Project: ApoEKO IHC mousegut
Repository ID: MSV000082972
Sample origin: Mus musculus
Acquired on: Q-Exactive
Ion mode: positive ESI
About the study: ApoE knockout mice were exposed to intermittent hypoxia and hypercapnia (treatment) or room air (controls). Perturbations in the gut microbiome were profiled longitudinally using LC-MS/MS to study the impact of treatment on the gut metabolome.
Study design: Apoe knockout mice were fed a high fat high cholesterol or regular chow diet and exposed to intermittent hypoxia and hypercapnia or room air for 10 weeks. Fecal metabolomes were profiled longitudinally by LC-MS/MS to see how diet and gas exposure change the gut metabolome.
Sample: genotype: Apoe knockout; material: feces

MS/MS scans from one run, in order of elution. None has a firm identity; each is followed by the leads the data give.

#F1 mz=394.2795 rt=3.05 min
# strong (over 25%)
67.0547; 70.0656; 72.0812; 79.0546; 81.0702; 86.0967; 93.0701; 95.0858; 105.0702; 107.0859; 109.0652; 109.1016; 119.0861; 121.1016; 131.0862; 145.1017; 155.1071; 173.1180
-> Fragments with one fitting formula: 173.1180 C9H17O3+, 155.1071 C9H15O2+, 145.1017 C11H13+, 131.0862 C10H11+, 121.1016 C9H13+, 119.0861 C9H11+, 109.1016 C8H13+, 109.0652 C7H9O+, 107.0859 C8H11+, 105.0702 C8H9+, 95.0858 C7H11+, 93.0701 C7H9+, 86.0967 C5H12N+, 81.0702 C6H9+, 79.0546 C6H7+, 72.0812 C4H10N+, 70.0656 C4H8N+, 67.0547 C5H7+. Commonly read as 86.0967 (leucine or isoleucine immonium), 70.0656 (proline immonium), though other structures fit. Ranked ion formulas (unconfirmed): C19H40NO7+ (100% of fragment height). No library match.

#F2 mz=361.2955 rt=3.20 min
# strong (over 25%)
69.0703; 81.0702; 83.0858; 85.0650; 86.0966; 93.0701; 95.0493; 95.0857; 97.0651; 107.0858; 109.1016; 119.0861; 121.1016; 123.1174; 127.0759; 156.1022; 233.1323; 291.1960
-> Fragments with one fitting formula: 156.1022 C8H14NO2+, 127.0759 C7H11O2+, 123.1174 C9H15+, 121.1016 C9H13+, 119.0861 C9H11+, 109.1016 C8H13+, 107.0858 C8H11+, 97.0651 C6H9O+, 95.0857 C7H11+, 95.0493 C6H7O+, 93.0701 C7H9+, 86.0966 C5H12N+, 85.0650 C5H9O+, 83.0858 C6H11+, 81.0702 C6H9+, 69.0703 C5H9+. Commonly read as 86.0966 (leucine or isoleucine immonium), though other structures fit. No confident formula. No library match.

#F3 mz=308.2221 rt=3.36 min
# strong (over 25%)
263.0821; 308.2227 [C18H30NO3+ precursor]
# weak (up to 25%)
67.0546 [C5H7+]; 81.0702 [C6H9+]; 84.0811 [C5H10N+]; 93.0702 [C7H9+]; 95.0858 [C7H11+]; 105.0702 [C8H9+]; 107.0859 [C8H11+]; 119.0860 [C9H11+]; 121.1017 [C9H13+]; 138.0921 [C8H12NO+]; 264.0853; 273.1855 [C18H25O2+ loss of H2O + NH3]; 281.0927; 290.2118 [C18H28NO2+ loss of H2O]; 291.1960 [C18H27O3+ loss of NH3]; 291.2153
-> Best ion formula, uncertain: C18H30NO3+. This ion alone may not settle the call.

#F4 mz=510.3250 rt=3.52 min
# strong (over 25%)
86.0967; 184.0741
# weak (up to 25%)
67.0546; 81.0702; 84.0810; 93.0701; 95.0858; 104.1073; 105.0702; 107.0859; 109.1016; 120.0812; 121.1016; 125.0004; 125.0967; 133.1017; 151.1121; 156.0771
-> Fragments with one fitting formula: 156.0771 C6H10N3O2+, 151.1121 C10H15O+, 133.1017 C10H13+, 125.0967 C8H13O+, 121.1016 C9H13+, 120.0812 C8H10N+, 109.1016 C8H13+, 107.0859 C8H11+, 105.0702 C8H9+, 104.1073 C5H14NO+, 95.0858 C7H11+, 93.0701 C7H9+, 86.0967 C5H12N+, 84.0810 C5H10N+, 81.0702 C6H9+, 67.0546 C5H7+. Commonly read as 104.1073 (choline), though other structures fit. No confident formula. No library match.

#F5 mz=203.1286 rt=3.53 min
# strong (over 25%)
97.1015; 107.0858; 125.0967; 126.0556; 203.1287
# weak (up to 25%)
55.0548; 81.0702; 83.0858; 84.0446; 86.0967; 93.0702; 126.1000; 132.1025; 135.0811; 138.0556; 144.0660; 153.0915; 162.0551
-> Fragments with one fitting formula: 144.0660 C6H10NO3+, 132.1025 C6H14NO2+, 125.0967 C8H13O+, 97.1015 C7H13+, 86.0967 C5H12N+, 83.0858 C6H11+, 81.0702 C6H9+, 55.0548 C4H7+. Commonly read as 86.0967 (leucine or isoleucine immonium), though other structures fit. No confident formula. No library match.

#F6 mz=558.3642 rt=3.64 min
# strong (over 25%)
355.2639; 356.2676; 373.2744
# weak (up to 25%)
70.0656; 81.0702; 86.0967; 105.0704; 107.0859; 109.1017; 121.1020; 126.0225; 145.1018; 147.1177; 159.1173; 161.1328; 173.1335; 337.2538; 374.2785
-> Composition C29H52NO9+; not identified further.

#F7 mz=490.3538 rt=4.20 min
# strong (over 25%)
84.0810; 95.0857 [C7H11+]; 107.0857 [C8H11+]; 109.1015 [C8H13+]; 119.0859 [C9H11+]; 121.1017 [C9H13+]; 128.0711; 130.0868; 135.1174 [C10H15+]; 145.1016 [C11H13+]; 149.0965 [C10H13O+]; 161.1328 [C12H17+]; 173.1330 [C13H17+]; 187.1488 [C14H19+]; 191.1438 [C13H19O+]; 255.1706; 427.3213 [C28H43O3+ loss of CH5NO2]; 473.3287 [C29H45O5+ loss of NH3]
-> Composition C29H48NO5+; not identified further.

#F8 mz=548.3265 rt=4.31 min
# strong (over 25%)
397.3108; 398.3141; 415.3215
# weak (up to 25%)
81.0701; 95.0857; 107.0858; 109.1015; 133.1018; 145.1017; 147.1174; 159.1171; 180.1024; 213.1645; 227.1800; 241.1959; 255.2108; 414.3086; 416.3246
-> Ion C27H50NO8S+, likely [M+NH4]+ of C27H46O8S; structure open.

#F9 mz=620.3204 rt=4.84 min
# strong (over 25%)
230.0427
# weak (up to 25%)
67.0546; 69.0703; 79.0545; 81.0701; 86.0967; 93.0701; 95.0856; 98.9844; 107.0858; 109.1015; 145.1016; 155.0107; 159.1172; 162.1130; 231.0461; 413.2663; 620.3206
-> Ranked ion formulas (unconfirmed): C29H51NO11P+ (94% of fragment height); C34H47NNaO8+ (94% of fragment height). Top candidate: [M+H]+ of C29H50NO11P. Under C29H51NO11P+: fragments: 413.2663 C19H42O7P+, 230.0427 C5H13NO7P+, 162.1130 C7H16NO3+, 159.1172 C12H15+, 155.0107 C3H8O5P+, 145.1016 C11H13+, 109.1015 C8H13+, 107.0858 C8H11+, 98.9844 H4O4P+, 95.0856 C7H11+, 93.0701 C7H9+, 86.0967 C5H12N+, 81.0701 C6H9+, 79.0545 C6H7+, 69.0703 C5H9+, 67.0546 C5H7+. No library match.

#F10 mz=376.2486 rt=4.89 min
# strong (over 25%)
252.1235 [C13H18NO4+]; 358.2828
# weak (up to 25%)
67.0546 [C5H7+]; 69.0703 [C5H9+]; 81.0701 [C6H9+]; 93.0701 [C7H9+]; 95.0857 [C7H11+]; 107.0858 [C8H11+]; 109.1015 [C8H13+]; 121.1016 [C9H13+]; 128.1075 [C7H14NO+]; 133.1017 [C10H13+]; 135.1174 [C10H15+]; 147.1173 [C11H15+]; 161.1327 [C12H17+]; 253.1269; 308.1860 [C17H26NO4+ loss of C5H8]; 357.2794
-> Composition C22H34NO4+; not identified further. This scan alone may not settle the call.

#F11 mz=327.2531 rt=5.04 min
# strong (over 25%)
67.0546 [C5H7+]; 69.0703 [C5H9+]; 81.0701 [C6H9+]; 83.0858 [C6H11+]; 93.0701 [C7H9+]; 95.0857 [C7H11+]; 97.1014 [C7H13+]; 107.0858 [C8H11+]; 109.1016 [C8H13+]; 119.0860 [C9H11+]; 121.1016 [C9H13+]; 125.0966 [C8H13O+]; 133.1017 [C10H13+]; 135.1174 [C10H15+]; 149.1329 [C11H17+]; 277.2166 [C18H29O2+ loss of CH6O2]; 295.2271 [C18H31O3+ loss of CH4O]; 327.2513 [C19H35O4+ precursor]
-> Ion C19H35O4+, likely [M+H]+ of C19H34O4; structure open. Likely class: Fatty Acyls.

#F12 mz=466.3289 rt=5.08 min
# strong (over 25%)
86.0966 [C5H12N+]; 98.9844 [H4O4P+]; 104.1072 [C5H14NO+]; 155.0108 [C3H8O5P+]; 466.3290 [C23H49NO6P+ precursor]
# weak (up to 25%)
67.0546 [C5H7+]; 69.0703 [C5H9+]; 81.0701 [C6H9+]; 83.0858 [C6H11+]; 85.0286 [C4H5O2+]; 95.0857 [C7H11+]; 109.1015 [C8H13+]; 125.0003 [C2H6O4P+]; 173.0215 [C3H10O6P+]; 181.0266 [C5H10O5P+]; 184.0740 [C5H15NO4P+]; 229.0476; 240.0999 [C8H19NO5P+]
-> Tentatively the lipid LPC O-15:1 (C23H48NO6P, [M+H]+).

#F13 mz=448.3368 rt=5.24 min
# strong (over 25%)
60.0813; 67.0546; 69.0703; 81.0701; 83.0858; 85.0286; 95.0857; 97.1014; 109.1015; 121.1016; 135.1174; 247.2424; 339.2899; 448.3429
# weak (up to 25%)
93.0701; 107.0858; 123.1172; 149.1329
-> Fragments with one fitting formula: 149.1329 C11H17+, 135.1174 C10H15+, 123.1172 C9H15+, 121.1016 C9H13+, 109.1015 C8H13+, 107.0858 C8H11+, 97.1014 C7H13+, 95.0857 C7H11+, 93.0701 C7H9+, 85.0286 C4H5O2+, 83.0858 C6H11+, 81.0701 C6H9+, 69.0703 C5H9+, 67.0546 C5H7+, 60.0813 C3H10N+. Commonly read as 85.0286 (the acylcarnitine marker), though other structures fit. No confident formula. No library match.

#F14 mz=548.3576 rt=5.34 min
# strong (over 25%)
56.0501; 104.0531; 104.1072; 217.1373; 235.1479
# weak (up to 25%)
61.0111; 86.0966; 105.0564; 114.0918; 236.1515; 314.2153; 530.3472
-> Fragments with one fitting formula: 114.0918 C6H12NO+, 104.1072 C5H14NO+, 86.0966 C5H12N+, 56.0501 C3H6N+. Commonly read as 104.1072 (choline), though other structures fit. No confident formula. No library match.

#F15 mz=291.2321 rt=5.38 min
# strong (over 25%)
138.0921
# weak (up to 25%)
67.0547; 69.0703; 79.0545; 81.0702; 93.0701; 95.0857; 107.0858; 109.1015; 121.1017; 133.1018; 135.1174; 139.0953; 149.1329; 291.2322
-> Composition C19H31O2+; not identified further. Much of the strong signal is not assigned to this ion.

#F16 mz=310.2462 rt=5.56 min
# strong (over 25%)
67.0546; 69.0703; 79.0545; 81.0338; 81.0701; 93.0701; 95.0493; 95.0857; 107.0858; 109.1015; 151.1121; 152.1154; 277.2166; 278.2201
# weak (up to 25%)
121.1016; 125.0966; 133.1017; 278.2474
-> Composition C19H33O3+; not identified further. The selected precursor is its M+1 isotope peak.

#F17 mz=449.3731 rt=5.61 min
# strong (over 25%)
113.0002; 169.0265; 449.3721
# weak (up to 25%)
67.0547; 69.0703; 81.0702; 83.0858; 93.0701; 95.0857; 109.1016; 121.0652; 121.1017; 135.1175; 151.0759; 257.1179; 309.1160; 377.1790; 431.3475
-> Fragments with one fitting formula: 135.1175 C10H15+, 121.1017 C9H13+, 121.0652 C8H9O+, 109.1016 C8H13+, 95.0857 C7H11+, 93.0701 C7H9+, 83.0858 C6H11+, 81.0702 C6H9+, 69.0703 C5H9+, 67.0547 C5H7+. No confident formula. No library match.

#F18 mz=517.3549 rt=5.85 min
# strong (over 25%)
377.2330 [C22H33O5+]; 393.2279 [C22H33O6+]
# weak (up to 25%)
57.0704 [C4H9+]; 69.0703 [C5H9+]; 81.0702 [C6H9+]; 95.0857 [C7H11+]; 107.0859 [C8H11+]; 109.1015 [C8H13+]; 123.1172 [C9H15+]; 135.1174 [C10H15+]; 217.0862 [C13H13O3+]; 219.1019 [C13H15O3+]; 235.0967 [C13H15O4+]; 309.1699 [C17H25O5+]; 321.1706 [C18H25O5+]; 378.2365; 394.2318; 461.2886
-> Ion C31H49O6+, likely [M+H]+ of C31H48O6; structure open.

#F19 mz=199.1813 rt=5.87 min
# strong (over 25%)
74.0968 [C4H12N+]; 100.0759 [C5H10NO+ loss of C6H13N]; 199.1815 [C11H23N2O+ precursor]
# weak (up to 25%)
72.0447 [C3H6NO+]; 107.0495 [C7H7O+ loss of C4H16N2]; 158.1542 [C9H20NO+ loss of C2H3N]
-> Ion C11H23N2O+, likely [M+H]+ of C11H22N2O; structure open. Likely class: Organic carbonic acids and derivatives.
Ranked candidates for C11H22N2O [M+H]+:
  3-cyclohexyl-1,1-diethylurea, CCN(CC)C(=O)NC1CCCCC1, p=0.36
  1,1-diethyl-3-(1-methylcyclopentyl)urea, CCN(CC)C(=O)NC1(C)CCCC1, p=0.04
  not listed, p=0.60

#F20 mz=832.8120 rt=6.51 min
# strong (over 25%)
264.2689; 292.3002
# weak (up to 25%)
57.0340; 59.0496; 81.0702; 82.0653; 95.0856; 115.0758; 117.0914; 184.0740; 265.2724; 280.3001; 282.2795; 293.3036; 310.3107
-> Fragments with one fitting formula: 117.0914 C6H13O2+, 95.0856 C7H11+, 82.0653 C5H8N+, 81.0702 C6H9+, 59.0496 C3H7O+, 57.0340 C3H5O+. No confident formula. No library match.

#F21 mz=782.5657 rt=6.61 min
# strong (over 25%)
59.0497 [C3H7O+]; 86.0966 [C5H12N+]; 146.9823 [C2H5NaO4P+]; 184.0741
# weak (up to 25%)
57.0340 [C3H5O+]; 57.0704 [C4H9+]; 67.0547 [C5H7+]; 69.0703 [C5H9+]; 71.0859 [C5H11+]; 81.0701 [C6H9+]; 83.0858 [C6H11+]; 95.0857 [C7H11+]; 97.1015 [C7H13+]; 109.1015 [C8H13+]; 115.0758 [C6H11O2+]; 117.0913 [C6H13O2+]; 521.5140; 599.5023 [C37H68NaO4+]
-> Best ion formula, uncertain: C42H82NNaO8P+. Likely class: Glycerophospholipids.

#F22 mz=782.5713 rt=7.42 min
# strong (over 25%)
86.0966 [C5H12N+]; 146.9823 [C2H5NaO4P+]; 184.0740
# weak (up to 25%)
57.0704 [C4H9+]; 59.0497 [C3H7O+]; 67.0546 [C5H7+]; 69.0704 [C5H9+]; 71.0859 [C5H11+]; 81.0701 [C6H9+]; 83.0858 [C6H11+]; 85.1014 [C6H13+]; 95.0857 [C7H11+]; 97.1014 [C7H13+]; 109.1016 [C8H13+]; 284.2954 [C18H38NO+]; 521.5146; 539.5255; 599.5022 [C37H68NaO4+]
-> Ion C42H82NNaO8P+, likely [M+Na]+ of C42H82NO8P; structure open. Likely class: Glycerophospholipids.

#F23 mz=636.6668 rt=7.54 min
# strong (over 25%)
264.2690 [C18H34N+]; 268.3003 [C18H38N+]
# weak (up to 25%)
57.0704 [C4H9+]; 59.0497 [C3H7O+]; 69.0703 [C5H9+]; 71.0859 [C5H11+]; 83.0857 [C6H11+]; 97.1014 [C7H13+]; 117.0913 [C6H13O2+]; 250.2533 [C17H32N+]; 265.2725; 269.3036; 282.2793 [C18H36NO+]; 282.3160 [C19H40N+]; 286.3109 [C18H40NO+]; 368.3892 [C24H50NO+]; 618.6578 [C42H84NO+ loss of H2O]; 619.6603
-> Best ion formula, uncertain: C42H86NO2+. This scan alone may not settle the call.
Ranked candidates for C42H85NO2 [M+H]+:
  N-[(2S,3R)-3-hydroxyoctadecan-2-yl]tetracosanamide, CCCCCCCCCCCCCCCCCCCCCCCC(=O)NC(C)C(O)CCCCCCCCCCCCCCC, p=0.41
  N-(1-hydroxyoctadecan-2-yl)tetracosanamide, CCCCCCCCCCCCCCCCCCCCCCCC(=O)NC(CO)CCCCCCCCCCCCCCCC, p=0.05
  not listed, p=0.54

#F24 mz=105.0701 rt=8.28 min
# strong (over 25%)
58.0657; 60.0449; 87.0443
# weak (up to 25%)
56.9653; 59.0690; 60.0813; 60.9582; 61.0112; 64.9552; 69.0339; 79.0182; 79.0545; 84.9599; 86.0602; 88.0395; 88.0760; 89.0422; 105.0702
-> Best ion formula, uncertain: C8H9+. May be an in-source fragment. Much of the strong signal is not assigned to this ion.
